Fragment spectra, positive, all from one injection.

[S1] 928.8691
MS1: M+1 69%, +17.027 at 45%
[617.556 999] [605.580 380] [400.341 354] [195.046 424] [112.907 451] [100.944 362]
Best ion formula, uncertain: C60H114NO5+. This scan alone may not settle the call. Retention 21.6 min. Energy setting: 30.

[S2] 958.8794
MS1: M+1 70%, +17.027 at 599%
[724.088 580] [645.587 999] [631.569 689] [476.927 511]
Composition C61H116NO6+; not identified further. Retention 21.7 min. Energy setting: 30.

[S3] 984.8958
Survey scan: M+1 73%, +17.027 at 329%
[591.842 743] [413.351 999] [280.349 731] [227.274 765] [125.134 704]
Composition C63H118NO6+; not identified further. Retention 21.6 min. Energy setting: 30.

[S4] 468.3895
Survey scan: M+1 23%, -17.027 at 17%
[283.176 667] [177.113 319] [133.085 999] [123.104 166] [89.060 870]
C24H54NO7+; most likely C24H50O7 as [M+NH4]+. No structure assigned. Class: Organooxygen compounds. Confidence 0.77. Retention 21.6 min. Energy setting: 30.
Ranked candidates for C24H50O7 [M+NH4]+: Hexaethylene glycol monododecyl ether, CCCCCCCCCCCCOCCOCCOCCOCCOCCOCCO (0.14); CCCCCCCCCCC(C)OCCOCCOCCOCCOCCOCCO (in silico) (0.10); CC(C)CC(C)CC(CC(C)C)OCCOCCOCCOCCOCCOCCO (0.05); none of these (0.71)

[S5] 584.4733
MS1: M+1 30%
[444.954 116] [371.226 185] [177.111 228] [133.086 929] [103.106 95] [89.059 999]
Tentatively CCCCCCCCCCCCCCOCCOCCOCCOCCOCCOCCOCCOCCO or a related isomer (C30H62O9, [M+NH4]+). Class: Organooxygen compounds. Confidence 0.60. Retention 21.6 min. Energy setting: 30.
Peaks: 371.226 C16H35O9+; 177.111 C8H17O4+; 133.086 C6H13O3+; 89.059 C4H9O2+
Ranked candidates for C30H62O9 [M+NH4]+: CCCCCCCCCCCCCCOCCOCCOCCOCCOCCOCCOCCOCCO (0.60); none of these (0.40)

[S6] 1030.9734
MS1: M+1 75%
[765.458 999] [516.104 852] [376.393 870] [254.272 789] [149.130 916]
Best ion formula, uncertain: C66H128NO6+. Much of the strong signal is not assigned to this ion. Retention 21.6 min. Energy setting: 30.

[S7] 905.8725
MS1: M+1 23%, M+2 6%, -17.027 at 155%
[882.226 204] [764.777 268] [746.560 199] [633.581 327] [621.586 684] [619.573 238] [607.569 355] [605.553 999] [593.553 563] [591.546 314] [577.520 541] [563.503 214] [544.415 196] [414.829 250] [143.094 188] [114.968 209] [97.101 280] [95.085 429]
Composition C58H114NO5+; not identified further. What was isolated is the M+1 isotope of that ion. Retention 21.6 min. Energy setting: 30.

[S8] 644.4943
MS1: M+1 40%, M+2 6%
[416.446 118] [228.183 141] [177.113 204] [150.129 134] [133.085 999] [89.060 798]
C32H70NO11+; most likely C32H66O11 as [M+NH4]+. No structure assigned. Class: Organooxygen compounds. Confidence 0.86. Retention 21.6 min. Energy setting: 30.
Peaks: 177.113 C8H17O4+; 133.085 C6H13O3+; 89.060 C4H9O2+
Ranked candidates for C32H66O11 [M+NH4]+: CCCCCCCCCCCCOCCOCCOCCOCCOCCOCCOCCOCCOCCOCCO (0.37); CC(C)CC(C)CC(CC(C)C)OCCOCCOCCOCCOCCOCCOCCOCCOCCOCCO (0.06); CCCCCCCCCCC(C)OCCOCCOCCOCCOCCOCCOCCOCCOCCOCCO (in silico) (0.04); none of these (0.53)

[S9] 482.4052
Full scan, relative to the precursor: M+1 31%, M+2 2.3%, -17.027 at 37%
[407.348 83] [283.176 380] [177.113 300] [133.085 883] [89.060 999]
Tentatively CCCCCCCCCCCCCOCCOCCOCCOCCOCCOCCO or a related isomer (C25H52O7, [M+NH4]+). Class: Organooxygen compounds. Confidence 0.52. Retention 21.7 min. Energy setting: 30.
Ranked candidates for C25H52O7 [M+NH4]+: CCCCCCCCCCCCCOCCOCCOCCOCCOCCOCCO (0.32); none of these (0.68)

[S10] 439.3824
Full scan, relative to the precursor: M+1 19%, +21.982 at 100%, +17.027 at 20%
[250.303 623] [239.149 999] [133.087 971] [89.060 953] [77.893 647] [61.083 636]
Best ion formula, uncertain: C23H52NO6+. What was isolated is the M+1 isotope of that ion. Confidence 0.88. Retention 21.6 min. Energy setting: 30.

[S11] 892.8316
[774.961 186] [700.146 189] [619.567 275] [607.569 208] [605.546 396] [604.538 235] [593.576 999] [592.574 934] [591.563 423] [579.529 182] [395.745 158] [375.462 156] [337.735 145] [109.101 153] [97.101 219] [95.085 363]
Composition C56H110NO6+; not identified further. This scan alone may not settle the call. The spectrum may be mixed. Retention 21.6 min. Energy setting: 30.

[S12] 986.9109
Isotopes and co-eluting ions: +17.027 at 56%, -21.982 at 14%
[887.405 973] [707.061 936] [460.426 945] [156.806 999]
Best ion formula, uncertain: C63H120NO6+. Much of the strong signal is not assigned to this ion. Retention 21.6 min. Energy setting: 30.

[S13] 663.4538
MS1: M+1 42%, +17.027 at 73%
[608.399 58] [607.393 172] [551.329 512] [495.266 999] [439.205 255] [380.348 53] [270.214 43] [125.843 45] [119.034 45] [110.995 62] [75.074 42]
Likely Tris(2,4-di-tert-butylphenyl)phosphate, CC(C)(C)c1ccc(OP(=O)(Oc2ccc(C(C)(C)C)cc2C(C)(C)C)Oc2ccc(C(C)(C)C)cc2C(C)(C)C)c(C(C)(C)C)c1 (C42H63O4P, [M+H]+). Class: Organic phosphoric acids and derivatives. Confidence 0.79. Retention 21.6 min. Energy setting: 30.
Peaks: 551.329 C34H48O4P+; 495.266 C30H40O4P+
Ranked candidates for C42H63O4P [M+H]+: Tris(2,4-di-tert-butylphenyl)phosphate, CC(C)(C)c1ccc(OP(=O)(Oc2ccc(C(C)(C)C)cc2C(C)(C)C)Oc2ccc(C(C)(C)C)cc2C(C)(C)C)c(C(C)(C)C)c1 (0.79); tris(3,5-ditert-butylphenyl) phosphate, CC(C)(C)c1cc(OP(=O)(Oc2cc(C(C)(C)C)cc(C(C)(C)C)c2)Oc2cc(C(C)(C)C)cc(C(C)(C)C)c2)cc(C(C)(C)C)c1 (0.04); none of these (0.17)

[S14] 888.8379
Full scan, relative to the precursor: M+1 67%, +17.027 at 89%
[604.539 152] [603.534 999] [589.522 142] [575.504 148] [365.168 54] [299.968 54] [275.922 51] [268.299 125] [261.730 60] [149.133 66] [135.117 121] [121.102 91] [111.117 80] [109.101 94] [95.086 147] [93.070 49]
Best ion formula, uncertain: C57H110NO5+. Retention 21.7 min. Energy setting: 30.
Peaks: 603.534 C39H71O4+; 575.504 C37H67O4+; 268.299 C18H38N+; 149.133 C11H17+; 135.117 C10H15+; 121.102 C9H13+; 111.117 C8H15+; 109.101 C8H13+; 95.086 C7H11+; 93.070 C7H9+

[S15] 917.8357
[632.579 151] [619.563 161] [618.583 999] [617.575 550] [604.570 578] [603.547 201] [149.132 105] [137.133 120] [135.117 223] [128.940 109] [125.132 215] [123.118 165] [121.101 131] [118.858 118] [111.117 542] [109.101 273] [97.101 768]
Composition C58H110NO6+; not identified further. Class: Glycerolipids. What was isolated is the M+1 isotope of that ion. Confidence 0.98. The spectrum may be mixed. Retention 21.6 min. Energy setting: 30.

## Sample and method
Source: Caenorhabditis elegans
Mass spectrometer: Thermo Orbitrap ID-X Tribrid
Method: positive mode lipidomics, C18
Time: day 1 adult
Genotype: osm-8(dr170) mutant
Material: whole worms (day 1 adults)
Medium: NGM plates with OP50, 51 mM NaCl
Sample: sample source: C.Elegans tissue
Data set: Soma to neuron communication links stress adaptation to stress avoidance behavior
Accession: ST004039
